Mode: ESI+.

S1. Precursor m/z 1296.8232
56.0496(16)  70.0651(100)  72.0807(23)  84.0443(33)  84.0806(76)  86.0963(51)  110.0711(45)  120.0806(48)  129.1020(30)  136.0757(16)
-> Ion formula probably C60H110N15O16+. Another ion of the same compound would help confirm this. Estimated probability 0.73. Observed at 4.8 min.

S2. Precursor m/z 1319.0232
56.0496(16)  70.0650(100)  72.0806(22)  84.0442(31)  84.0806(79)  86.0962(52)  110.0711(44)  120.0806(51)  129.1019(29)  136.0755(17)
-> Small ions: 86.0962 C5H12N+, 84.0806 C5H10N+, 70.0650 C4H8N+. Often a marker: 86.0962 (leucine or isoleucine immonium), 84.0806 (lysine or pipecolate immonium), 70.0650 (proline immonium); isomers are possible. Formula: undetermined. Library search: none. Observed at 4.8 min.

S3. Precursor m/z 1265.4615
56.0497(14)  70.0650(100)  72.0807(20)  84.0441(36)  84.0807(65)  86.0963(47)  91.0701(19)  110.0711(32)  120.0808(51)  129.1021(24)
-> Small ions: 120.0808 C8H10N+, 84.0807 C5H10N+, 70.0650 C4H8N+. Often a marker: 120.0808 (phenylalanine immonium), 84.0807 (lysine or pipecolate immonium), 70.0650 (proline immonium); isomers are possible. Formula: undetermined. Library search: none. Observed at 4.8 min.

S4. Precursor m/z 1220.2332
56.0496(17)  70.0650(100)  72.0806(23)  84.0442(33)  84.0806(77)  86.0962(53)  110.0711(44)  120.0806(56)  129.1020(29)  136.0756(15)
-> Small ions: 120.0806 C8H10N+, 84.0806 C5H10N+, 70.0650 C4H8N+. Often a marker: 120.0806 (phenylalanine immonium), 84.0806 (lysine or pipecolate immonium), 70.0650 (proline immonium); isomers are possible. Formula: undetermined. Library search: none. Observed at 4.8 min.

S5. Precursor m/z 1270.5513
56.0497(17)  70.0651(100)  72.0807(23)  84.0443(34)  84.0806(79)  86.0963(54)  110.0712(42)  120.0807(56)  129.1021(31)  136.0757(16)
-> Small ions: 120.0807 C8H10N+, 84.0806 C5H10N+, 70.0651 C4H8N+. Often a marker: 120.0807 (phenylalanine immonium), 84.0806 (lysine or pipecolate immonium), 70.0651 (proline immonium); isomers are possible. Formula: undetermined. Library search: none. Observed at 4.9 min.

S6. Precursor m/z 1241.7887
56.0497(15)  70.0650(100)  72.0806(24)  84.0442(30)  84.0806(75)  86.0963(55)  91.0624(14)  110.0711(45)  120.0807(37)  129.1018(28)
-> Small ions: 86.0963 C5H12N+, 84.0806 C5H10N+, 70.0650 C4H8N+. Often a marker: 86.0963 (leucine or isoleucine immonium), 84.0806 (lysine or pipecolate immonium), 70.0650 (proline immonium); isomers are possible. Formula: undetermined. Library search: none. Observed at 4.8 min.

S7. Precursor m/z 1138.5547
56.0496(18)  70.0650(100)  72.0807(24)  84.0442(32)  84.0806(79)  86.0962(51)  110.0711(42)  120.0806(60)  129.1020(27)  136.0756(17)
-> Small ions: 120.0806 C8H10N+, 84.0806 C5H10N+, 70.0650 C4H8N+. Often a marker: 120.0806 (phenylalanine immonium), 84.0806 (lysine or pipecolate immonium), 70.0650 (proline immonium); isomers are possible. Formula: undetermined. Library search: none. Observed at 4.8 min.

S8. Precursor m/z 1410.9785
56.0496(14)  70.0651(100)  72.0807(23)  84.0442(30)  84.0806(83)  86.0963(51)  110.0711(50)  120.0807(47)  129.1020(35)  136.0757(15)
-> Small ions: 86.0963 C5H12N+, 84.0806 C5H10N+, 70.0651 C4H8N+. Often a marker: 86.0963 (leucine or isoleucine immonium), 84.0806 (lysine or pipecolate immonium), 70.0651 (proline immonium); isomers are possible. Formula: undetermined. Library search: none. Observed at 4.9 min.

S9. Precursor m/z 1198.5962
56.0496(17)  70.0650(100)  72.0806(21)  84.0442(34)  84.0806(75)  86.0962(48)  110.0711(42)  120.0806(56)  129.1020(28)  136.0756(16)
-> Small ions: 120.0806 C8H10N+, 84.0806 C5H10N+, 70.0650 C4H8N+. Often a marker: 120.0806 (phenylalanine immonium), 84.0806 (lysine or pipecolate immonium), 70.0650 (proline immonium); isomers are possible. Formula: undetermined. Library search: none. Observed at 4.8 min.

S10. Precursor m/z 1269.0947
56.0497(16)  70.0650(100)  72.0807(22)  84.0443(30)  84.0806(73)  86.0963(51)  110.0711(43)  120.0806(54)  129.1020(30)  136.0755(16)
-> Small ions: 120.0806 C8H10N+, 84.0806 C5H10N+, 70.0650 C4H8N+. Often a marker: 120.0806 (phenylalanine immonium), 84.0806 (lysine or pipecolate immonium), 70.0650 (proline immonium); isomers are possible. Formula: undetermined. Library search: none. Observed at 4.9 min.

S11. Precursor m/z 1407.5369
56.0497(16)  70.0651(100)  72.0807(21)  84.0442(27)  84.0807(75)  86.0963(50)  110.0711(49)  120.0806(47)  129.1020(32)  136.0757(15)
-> Small ions: 86.0963 C5H12N+, 84.0807 C5H10N+, 70.0651 C4H8N+. Often a marker: 86.0963 (leucine or isoleucine immonium), 84.0807 (lysine or pipecolate immonium), 70.0651 (proline immonium); isomers are possible. Formula: undetermined. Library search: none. Observed at 4.9 min.

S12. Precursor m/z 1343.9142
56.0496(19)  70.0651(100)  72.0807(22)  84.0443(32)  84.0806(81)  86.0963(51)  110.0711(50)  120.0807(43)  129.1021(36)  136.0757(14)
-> Small ions: 86.0963 C5H12N+, 84.0806 C5H10N+, 70.0651 C4H8N+. Often a marker: 86.0963 (leucine or isoleucine immonium), 84.0806 (lysine or pipecolate immonium), 70.0651 (proline immonium); isomers are possible. Formula: undetermined. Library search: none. Observed at 4.8 min.

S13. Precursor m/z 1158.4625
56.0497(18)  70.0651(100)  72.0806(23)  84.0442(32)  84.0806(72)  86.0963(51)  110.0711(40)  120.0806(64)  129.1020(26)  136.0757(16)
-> Small ions: 120.0806 C8H10N+, 84.0806 C5H10N+, 70.0651 C4H8N+. Often a marker: 120.0806 (phenylalanine immonium), 84.0806 (lysine or pipecolate immonium), 70.0651 (proline immonium); isomers are possible. Formula: undetermined. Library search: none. Observed at 4.9 min.

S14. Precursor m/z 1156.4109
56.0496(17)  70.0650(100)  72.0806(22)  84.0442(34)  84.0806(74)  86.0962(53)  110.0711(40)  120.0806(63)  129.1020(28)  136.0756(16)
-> Small ions: 120.0806 C8H10N+, 84.0806 C5H10N+, 70.0650 C4H8N+. Often a marker: 120.0806 (phenylalanine immonium), 84.0806 (lysine or pipecolate immonium), 70.0650 (proline immonium); isomers are possible. Formula: undetermined. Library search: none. Observed at 4.8 min.

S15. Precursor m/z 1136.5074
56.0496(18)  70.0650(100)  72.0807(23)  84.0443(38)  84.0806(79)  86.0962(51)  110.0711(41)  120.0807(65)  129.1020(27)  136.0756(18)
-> Small ions: 120.0807 C8H10N+, 84.0806 C5H10N+, 70.0650 C4H8N+. Often a marker: 120.0807 (phenylalanine immonium), 84.0806 (lysine or pipecolate immonium), 70.0650 (proline immonium); isomers are possible. Formula: undetermined. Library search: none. Observed at 4.8 min.

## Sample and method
Organism: Mus musculus
Acquired on: Q Exactive
Material: blood serum
Extract: 70% methanol
Title: BAAT knockout mouse metabolome
Repository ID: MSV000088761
